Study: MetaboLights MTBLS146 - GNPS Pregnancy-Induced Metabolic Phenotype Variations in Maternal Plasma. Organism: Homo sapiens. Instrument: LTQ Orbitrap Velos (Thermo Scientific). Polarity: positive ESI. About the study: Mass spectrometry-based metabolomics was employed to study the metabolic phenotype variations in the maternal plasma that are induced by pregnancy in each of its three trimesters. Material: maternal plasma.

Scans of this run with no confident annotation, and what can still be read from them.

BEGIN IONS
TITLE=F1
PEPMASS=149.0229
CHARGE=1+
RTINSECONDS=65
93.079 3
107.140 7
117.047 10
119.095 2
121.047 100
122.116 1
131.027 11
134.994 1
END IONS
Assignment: Tentative composition C8H5O3+. A better scan would help confirm this. Much of the strong signal is not assigned to this ion.

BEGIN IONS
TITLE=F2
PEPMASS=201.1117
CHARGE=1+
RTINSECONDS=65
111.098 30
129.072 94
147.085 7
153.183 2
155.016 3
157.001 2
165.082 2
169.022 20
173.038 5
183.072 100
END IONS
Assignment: Tentative composition C10H17O4+. A better scan would help confirm this. Much of the strong signal is not assigned to this ion.

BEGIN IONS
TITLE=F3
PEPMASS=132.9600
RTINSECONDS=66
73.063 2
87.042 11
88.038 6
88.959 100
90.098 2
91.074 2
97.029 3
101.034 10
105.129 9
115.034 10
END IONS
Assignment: Likely inorganic or metal-containing ion. A better scan would help confirm this. (p = 0.78)

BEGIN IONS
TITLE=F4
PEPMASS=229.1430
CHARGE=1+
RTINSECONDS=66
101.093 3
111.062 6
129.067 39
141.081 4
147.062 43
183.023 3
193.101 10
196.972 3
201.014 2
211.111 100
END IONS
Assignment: The ion is C12H21O4+. A better scan would help confirm this. Much of the strong signal is not assigned to this ion.

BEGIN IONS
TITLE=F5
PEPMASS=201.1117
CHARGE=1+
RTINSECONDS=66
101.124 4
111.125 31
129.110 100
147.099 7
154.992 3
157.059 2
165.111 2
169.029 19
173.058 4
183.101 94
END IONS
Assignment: Tentative composition C10H17O4+. A better scan would help confirm this. Much of the strong signal is not assigned to this ion.

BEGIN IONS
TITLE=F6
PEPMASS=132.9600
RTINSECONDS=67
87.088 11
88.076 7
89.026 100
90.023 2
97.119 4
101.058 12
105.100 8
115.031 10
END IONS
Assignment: Likely inorganic or metal-containing ion. A better scan would help confirm this. (p = 0.78)

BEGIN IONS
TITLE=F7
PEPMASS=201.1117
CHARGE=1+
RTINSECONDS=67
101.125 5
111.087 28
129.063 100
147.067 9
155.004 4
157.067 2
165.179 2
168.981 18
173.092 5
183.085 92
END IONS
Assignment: Tentative composition C10H17O4+. A better scan would help confirm this. Much of the strong signal is not assigned to this ion.

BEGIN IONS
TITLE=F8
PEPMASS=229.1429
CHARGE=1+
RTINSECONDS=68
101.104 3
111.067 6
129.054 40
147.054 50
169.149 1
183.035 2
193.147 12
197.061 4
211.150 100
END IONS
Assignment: The ion is C12H21O4+. A better scan would help confirm this. Much of the strong signal is not assigned to this ion.

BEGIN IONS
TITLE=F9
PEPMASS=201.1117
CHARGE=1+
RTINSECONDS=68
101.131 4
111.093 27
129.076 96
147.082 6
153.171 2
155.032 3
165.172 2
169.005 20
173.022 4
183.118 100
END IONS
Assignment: Tentative composition C10H17O4+. A better scan would help confirm this. Much of the strong signal is not assigned to this ion.

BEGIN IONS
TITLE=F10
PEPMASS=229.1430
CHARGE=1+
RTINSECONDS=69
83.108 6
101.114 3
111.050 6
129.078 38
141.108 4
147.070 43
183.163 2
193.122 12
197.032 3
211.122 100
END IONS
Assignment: Tentative composition C12H21O4+. A better scan would help confirm this. Much of the strong signal is not assigned to this ion.

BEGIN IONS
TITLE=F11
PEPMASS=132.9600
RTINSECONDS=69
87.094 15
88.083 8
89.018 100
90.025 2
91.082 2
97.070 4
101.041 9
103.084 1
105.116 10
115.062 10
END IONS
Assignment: Likely inorganic or metal-containing ion. A better scan would help confirm this. (p = 0.78)

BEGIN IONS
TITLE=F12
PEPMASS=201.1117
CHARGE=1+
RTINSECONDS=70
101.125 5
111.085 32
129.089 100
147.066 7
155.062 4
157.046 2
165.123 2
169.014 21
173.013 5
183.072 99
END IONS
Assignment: Tentative composition C10H17O4+. A better scan would help confirm this. Much of the strong signal is not assigned to this ion.

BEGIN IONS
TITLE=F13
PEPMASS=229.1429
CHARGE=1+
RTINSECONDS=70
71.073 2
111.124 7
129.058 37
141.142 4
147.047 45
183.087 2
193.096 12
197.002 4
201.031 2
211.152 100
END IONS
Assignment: Tentative composition C12H21O4+. A better scan would help confirm this. Much of the strong signal is not assigned to this ion.

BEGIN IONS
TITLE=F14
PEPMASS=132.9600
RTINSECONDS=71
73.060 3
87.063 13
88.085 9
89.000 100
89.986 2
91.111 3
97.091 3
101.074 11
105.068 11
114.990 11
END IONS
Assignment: Likely inorganic or metal-containing ion. A better scan would help confirm this. (p = 0.78)

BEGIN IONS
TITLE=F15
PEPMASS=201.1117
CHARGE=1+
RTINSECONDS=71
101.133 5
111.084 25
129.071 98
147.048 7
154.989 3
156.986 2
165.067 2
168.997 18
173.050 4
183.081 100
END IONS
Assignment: Tentative composition C10H17O4+. A better scan would help confirm this. Much of the strong signal is not assigned to this ion.

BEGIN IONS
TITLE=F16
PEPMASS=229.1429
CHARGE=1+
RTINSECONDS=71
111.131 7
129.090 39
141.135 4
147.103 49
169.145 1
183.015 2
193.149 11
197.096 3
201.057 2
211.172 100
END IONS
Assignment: Tentative composition C12H21O4+. A better scan would help confirm this. Much of the strong signal is not assigned to this ion.

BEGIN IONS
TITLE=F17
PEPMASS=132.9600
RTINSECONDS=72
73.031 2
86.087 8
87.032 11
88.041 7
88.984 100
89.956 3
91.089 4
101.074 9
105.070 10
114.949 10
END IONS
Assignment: Likely inorganic or metal-containing ion. A better scan would help confirm this. (p = 0.78)

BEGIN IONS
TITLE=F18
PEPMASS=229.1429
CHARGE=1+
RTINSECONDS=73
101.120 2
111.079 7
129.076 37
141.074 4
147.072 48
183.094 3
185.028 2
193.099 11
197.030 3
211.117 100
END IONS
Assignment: The ion is C12H21O4+. A better scan would help confirm this. Much of the strong signal is not assigned to this ion.

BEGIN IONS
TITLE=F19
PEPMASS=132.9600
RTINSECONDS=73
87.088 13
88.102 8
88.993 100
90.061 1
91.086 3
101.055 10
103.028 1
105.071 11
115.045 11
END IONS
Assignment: Likely inorganic or metal-containing ion. A better scan would help confirm this. (p = 0.78)

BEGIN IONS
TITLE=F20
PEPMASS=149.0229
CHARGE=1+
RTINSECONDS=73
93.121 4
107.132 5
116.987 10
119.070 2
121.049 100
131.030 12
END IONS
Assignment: Tentative composition C8H5O3+. A better scan would help confirm this. Much of the strong signal is not assigned to this ion.

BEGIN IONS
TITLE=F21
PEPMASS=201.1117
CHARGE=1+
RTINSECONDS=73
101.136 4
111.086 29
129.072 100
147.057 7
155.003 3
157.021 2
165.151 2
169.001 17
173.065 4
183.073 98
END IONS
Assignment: Tentative composition C10H17O4+. A better scan would help confirm this. Much of the strong signal is not assigned to this ion.

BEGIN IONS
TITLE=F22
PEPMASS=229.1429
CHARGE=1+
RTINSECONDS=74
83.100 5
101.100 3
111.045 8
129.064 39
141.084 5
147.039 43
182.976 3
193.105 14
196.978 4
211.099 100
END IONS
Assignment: Tentative composition C12H21O4+. A better scan would help confirm this. Much of the strong signal is not assigned to this ion.

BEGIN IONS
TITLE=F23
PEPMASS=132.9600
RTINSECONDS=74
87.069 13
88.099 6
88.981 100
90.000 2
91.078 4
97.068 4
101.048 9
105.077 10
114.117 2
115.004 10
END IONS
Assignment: Likely inorganic or metal-containing ion. A better scan would help confirm this. (p = 0.78)

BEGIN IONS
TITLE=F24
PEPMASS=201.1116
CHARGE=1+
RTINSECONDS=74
101.115 4
111.117 27 C8H15+ (C2H2O4 lost)
129.071 100 C10H9+ (H8O4 lost)
147.065 6 C6H11O4+ (C4H6 lost)
153.166 2
155.010 3
157.090 2
168.993 16
173.075 4
183.124 97
END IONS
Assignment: Tentative composition C10H17O4+. A better scan would help confirm this. (p = 0.68)

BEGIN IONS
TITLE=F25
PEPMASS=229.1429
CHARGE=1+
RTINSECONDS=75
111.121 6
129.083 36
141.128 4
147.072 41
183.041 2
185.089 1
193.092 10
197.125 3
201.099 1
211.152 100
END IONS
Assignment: Tentative composition C12H21O4+. A better scan would help confirm this. Much of the strong signal is not assigned to this ion.

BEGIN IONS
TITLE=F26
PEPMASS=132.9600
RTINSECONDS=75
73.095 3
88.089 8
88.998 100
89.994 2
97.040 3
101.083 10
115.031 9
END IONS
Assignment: Likely inorganic or metal-containing ion. A better scan would help confirm this. (p = 0.78)

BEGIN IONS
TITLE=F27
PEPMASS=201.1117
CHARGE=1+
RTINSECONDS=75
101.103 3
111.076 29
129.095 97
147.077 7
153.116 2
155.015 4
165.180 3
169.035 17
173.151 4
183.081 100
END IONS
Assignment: Tentative composition C10H17O4+. A better scan would help confirm this. Much of the strong signal is not assigned to this ion.

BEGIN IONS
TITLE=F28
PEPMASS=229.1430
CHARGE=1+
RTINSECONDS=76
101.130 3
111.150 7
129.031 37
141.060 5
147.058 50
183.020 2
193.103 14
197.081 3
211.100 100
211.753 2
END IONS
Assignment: The ion is C12H21O4+. A better scan would help confirm this. Much of the strong signal is not assigned to this ion.

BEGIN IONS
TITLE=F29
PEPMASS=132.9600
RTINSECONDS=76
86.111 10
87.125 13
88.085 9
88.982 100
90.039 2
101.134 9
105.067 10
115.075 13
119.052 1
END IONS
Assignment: Likely inorganic or metal-containing ion. A better scan would help confirm this. (p = 0.78)

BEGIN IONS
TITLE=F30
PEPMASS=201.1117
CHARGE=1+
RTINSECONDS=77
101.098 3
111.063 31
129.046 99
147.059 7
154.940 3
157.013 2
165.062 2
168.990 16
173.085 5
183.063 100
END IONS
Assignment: Tentative composition C10H17O4+. A better scan would help confirm this. Much of the strong signal is not assigned to this ion.

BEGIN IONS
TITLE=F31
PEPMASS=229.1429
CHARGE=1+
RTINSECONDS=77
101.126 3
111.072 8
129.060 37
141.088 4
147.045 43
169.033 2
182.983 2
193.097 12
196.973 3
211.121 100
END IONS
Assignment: Tentative composition C12H21O4+. A better scan would help confirm this. Much of the strong signal is not assigned to this ion.

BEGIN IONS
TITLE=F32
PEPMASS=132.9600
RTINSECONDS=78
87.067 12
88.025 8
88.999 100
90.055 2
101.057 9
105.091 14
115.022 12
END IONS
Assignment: Likely inorganic or metal-containing ion. A better scan would help confirm this. (p = 0.78)

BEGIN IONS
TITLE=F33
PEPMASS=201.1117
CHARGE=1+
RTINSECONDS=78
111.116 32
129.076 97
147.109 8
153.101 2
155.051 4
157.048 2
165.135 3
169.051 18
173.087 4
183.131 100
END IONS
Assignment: Tentative composition C10H17O4+. A better scan would help confirm this. Much of the strong signal is not assigned to this ion.

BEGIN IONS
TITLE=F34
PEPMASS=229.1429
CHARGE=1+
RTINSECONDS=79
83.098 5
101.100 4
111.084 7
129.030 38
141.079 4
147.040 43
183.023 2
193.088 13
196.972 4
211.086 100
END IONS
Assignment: Tentative composition C12H21O4+. A better scan would help confirm this. Much of the strong signal is not assigned to this ion.
